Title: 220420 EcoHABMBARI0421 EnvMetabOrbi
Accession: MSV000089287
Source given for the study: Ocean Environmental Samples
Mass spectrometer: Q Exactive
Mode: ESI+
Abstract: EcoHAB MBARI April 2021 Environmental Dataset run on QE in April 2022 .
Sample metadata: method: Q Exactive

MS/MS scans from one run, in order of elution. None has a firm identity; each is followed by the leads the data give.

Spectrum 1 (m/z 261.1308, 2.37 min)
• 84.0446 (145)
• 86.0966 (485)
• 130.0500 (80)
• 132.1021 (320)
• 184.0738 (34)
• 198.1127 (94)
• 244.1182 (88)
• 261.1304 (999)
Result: Fragments with one fitting formula: 132.1021 C6H14NO2+, 86.0966 C5H12N+, 84.0446 C4H6NO+.

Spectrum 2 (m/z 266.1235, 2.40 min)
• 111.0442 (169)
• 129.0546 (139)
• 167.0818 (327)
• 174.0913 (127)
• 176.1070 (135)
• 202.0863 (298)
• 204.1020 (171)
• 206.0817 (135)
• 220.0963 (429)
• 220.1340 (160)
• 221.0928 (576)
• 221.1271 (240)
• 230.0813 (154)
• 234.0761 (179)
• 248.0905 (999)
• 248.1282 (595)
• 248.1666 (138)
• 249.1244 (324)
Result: Ion formula probably C10H20NO7+. This spectrum alone may not be enough to confirm it.

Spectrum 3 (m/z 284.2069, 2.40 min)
• 89.0599 (545) C4H9O2+
• 103.0391 (130) C4H7O3+
• 103.0756 (41) C5H11O2+
• 111.0441 (44) C6H7O2+
• 129.0546 (68) C6H9O3+
• 133.0861 (507) C6H13O3+
• 135.1016 (49) C6H15O3+
• 151.0964 (51) C6H15O4+
• 177.1125 (84)
• 195.1234 (42) C8H19O5+ loss of C4H11NO
• 220.0968 (51)
• 221.1010 (52)
• 238.1066 (56)
• 239.1494 (999) C10H23O6+ loss of C2H7N
• 240.1499 (58)
• 266.1026 (105)
• 266.1380 (47)
• 267.1337 (84)
Result: Ion C12H30NO6+, likely [M+NH4]+ of C12H26O6; structure open. Likely class: Organooxygen compounds. Confidence 0.89.
Candidates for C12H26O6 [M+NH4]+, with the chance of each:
3,6,9,12,15-Pentaoxaheptadecan-1-ol, CCOCCOCCOCCOCCOCCO 48%
not listed 52%
